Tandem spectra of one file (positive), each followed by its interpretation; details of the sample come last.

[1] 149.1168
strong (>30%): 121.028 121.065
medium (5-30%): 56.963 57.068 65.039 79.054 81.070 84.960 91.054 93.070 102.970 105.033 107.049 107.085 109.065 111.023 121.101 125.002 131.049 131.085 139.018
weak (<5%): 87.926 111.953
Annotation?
No confident formula. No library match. It comes off at 663 s.

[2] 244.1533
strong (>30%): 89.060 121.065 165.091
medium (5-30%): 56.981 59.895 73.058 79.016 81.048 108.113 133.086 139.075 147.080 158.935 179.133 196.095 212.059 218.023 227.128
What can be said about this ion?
[M+NH4]+ of C12H18O4; best candidate, uncertain: 2-[2-(2-phenoxyethoxy)ethoxy]ethanol, OCCOCCOCCOc1ccccc1. Likely class: Phenol ethers. (p = 0.62). It comes off at 661 s.
Annotated peaks: 89.060 C4H9O2+ | 121.065 C8H9O+ | 133.086 C6H13O3+ | 139.075 C8H11O2+ | 147.080 C10H11O+ | 165.091 C10H13O2+ | 227.128 C12H19O4+
Chance of each structure for C12H18O4 [M+NH4]+: 2-[2-(2-phenoxyethoxy)ethoxy]ethanol, OCCOCCOCCOc1ccccc1: 0.62 | none of these: 0.38

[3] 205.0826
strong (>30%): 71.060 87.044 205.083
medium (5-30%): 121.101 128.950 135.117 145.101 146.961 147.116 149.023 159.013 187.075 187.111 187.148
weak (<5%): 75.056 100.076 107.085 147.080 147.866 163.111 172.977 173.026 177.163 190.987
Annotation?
The ion is C10H14NaO3+. This ion alone may not settle the call. It comes off at 662 s.

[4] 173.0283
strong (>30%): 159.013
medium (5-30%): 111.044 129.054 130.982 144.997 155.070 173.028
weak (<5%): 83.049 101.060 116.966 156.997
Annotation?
Small ions: 111.044 C6H7O2+. No confident formula. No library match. It comes off at 666 s.

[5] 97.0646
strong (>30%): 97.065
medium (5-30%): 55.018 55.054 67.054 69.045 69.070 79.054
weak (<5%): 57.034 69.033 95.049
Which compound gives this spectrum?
Likely formula C6H8O ([M+H]+, ion C6H9O+). (p = 0.84). It comes off at 663 s.
Annotated peaks: 55.018 C3H3O+ | 55.054 C4H7+ | 57.034 C3H5O+ | 67.054 C5H7+ | 69.033 C4H5O+ | 69.070 C5H9+ | 79.054 C6H7+ | 97.065 precursor
Chance of each structure for C6H8O [M+H]+: 2-cyclohexen-1-one, O=C1C=CCCC1: 0.25 | 3-methyl-2-cyclopenten-1-one, CC1=CC(=O)CC1: 0.11 | CC1=CCCC1=O: 0.06 | none of these: 0.58

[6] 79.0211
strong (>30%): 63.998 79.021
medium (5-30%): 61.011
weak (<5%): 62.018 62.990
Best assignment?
Best structure, with high confidence: Dimethyl sulfoxide, C[S+](C)[O-] (C2H6OS, [M+H]+). (p = 0.90). It comes off at 665 s.
Annotated peaks: 61.011 C2H5S+ | 79.021 precursor
Chance of each structure for C2H6OS [M+H]+: Dimethyl sulfoxide, C[S+](C)[O-]: 0.90 | none of these: 0.10

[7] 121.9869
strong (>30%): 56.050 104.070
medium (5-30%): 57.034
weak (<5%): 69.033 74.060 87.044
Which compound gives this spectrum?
No confident formula. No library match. It comes off at 674 s.

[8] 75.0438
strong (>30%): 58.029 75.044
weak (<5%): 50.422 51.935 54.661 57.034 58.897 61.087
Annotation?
The ion is C3H7O2+. It comes off at 673 s.

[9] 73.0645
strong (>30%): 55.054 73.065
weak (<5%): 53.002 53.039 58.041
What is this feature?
Likely formula C4H8O ([M+H]+, ion C4H9O+). Likely class: Organooxygen compounds. (p = 0.95). It comes off at 666 s.
Annotated peaks: 55.054 C4H7+ | 73.065 precursor
Chance of each structure for C4H8O [M+H]+: Butanone, CCC(C)=O: 0.47 | 2-methylpropanal, CC(C)C=O: 0.11 | none of these: 0.42

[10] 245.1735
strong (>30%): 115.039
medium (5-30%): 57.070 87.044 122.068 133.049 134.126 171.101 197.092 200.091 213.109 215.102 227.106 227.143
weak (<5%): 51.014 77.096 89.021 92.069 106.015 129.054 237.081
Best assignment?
Ion formula probably C13H25O4+. (p = 0.64). It comes off at 667 s.
Annotated peaks: 57.070 C4H9+ | 87.044 C4H7O2+ | 115.039 C5H7O3+ | 129.054 C6H9O3+ | 133.049 C5H9O4+ | 171.101 C9H15O3+

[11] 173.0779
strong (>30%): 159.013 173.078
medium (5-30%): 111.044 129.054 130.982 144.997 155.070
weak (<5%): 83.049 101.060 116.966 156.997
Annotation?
Ion formula probably C6H14NaO4+. This spectrum alone may not be enough to confirm it. Some main peaks are unassigned, so the spectrum may be mixed. It comes off at 671 s.

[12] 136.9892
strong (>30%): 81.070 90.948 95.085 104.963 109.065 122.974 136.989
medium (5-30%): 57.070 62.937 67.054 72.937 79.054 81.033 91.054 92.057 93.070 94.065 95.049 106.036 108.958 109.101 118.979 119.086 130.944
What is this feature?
Probably not a sample metabolite as such: iron adduct ion, FeC2H9O3+. (p = 0.97). It comes off at 666 s.

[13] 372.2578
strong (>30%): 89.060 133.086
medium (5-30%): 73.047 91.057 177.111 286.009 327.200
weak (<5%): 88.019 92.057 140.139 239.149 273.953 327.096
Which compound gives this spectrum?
Likely formula C16H34O8 ([M+NH4]+, ion C16H38NO8+). Likely class: Organooxygen compounds. (p = 0.84). It comes off at 670 s.
Annotated peaks: 89.060 C4H9O2+ | 133.086 C6H13O3+ | 177.111 C8H17O4+ | 327.200 C14H31O8+
Chance of each structure for C16H34O8 [M+NH4]+: CCOCCOCCOCCOCCOCCOCCOCCO: 0.30 | CCC(O)COCCOCCOCCOCCOCCOCCO: 0.05 | none of these: 0.65

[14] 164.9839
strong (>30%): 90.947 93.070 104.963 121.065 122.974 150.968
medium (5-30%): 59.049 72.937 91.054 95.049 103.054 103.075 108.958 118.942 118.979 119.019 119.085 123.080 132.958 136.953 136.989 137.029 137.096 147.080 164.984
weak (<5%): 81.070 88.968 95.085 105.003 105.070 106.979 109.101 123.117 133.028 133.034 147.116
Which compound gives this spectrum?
Probably not a sample metabolite as such: iron adduct ion, FeC3H9O4+. (p = 0.97). It comes off at 672 s.

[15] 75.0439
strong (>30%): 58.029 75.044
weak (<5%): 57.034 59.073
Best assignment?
Likely formula C3H6O2 ([M+H]+, ion C3H7O2+). It comes off at 662 s.

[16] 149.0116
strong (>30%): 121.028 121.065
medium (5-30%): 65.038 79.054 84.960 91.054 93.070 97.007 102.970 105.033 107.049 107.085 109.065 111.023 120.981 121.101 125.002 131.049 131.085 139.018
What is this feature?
No confident formula. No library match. It comes off at 662 s.

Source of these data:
Instrument: Q Exactive HF
Study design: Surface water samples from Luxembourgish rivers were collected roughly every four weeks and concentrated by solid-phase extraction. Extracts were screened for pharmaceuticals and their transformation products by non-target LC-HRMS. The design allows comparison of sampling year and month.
Method: LC-HRMS Q Exactive HF, positive mode
Extract: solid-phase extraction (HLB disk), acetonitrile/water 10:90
Material: river surface water
Setting: river, Luxembourg monitoring
Title: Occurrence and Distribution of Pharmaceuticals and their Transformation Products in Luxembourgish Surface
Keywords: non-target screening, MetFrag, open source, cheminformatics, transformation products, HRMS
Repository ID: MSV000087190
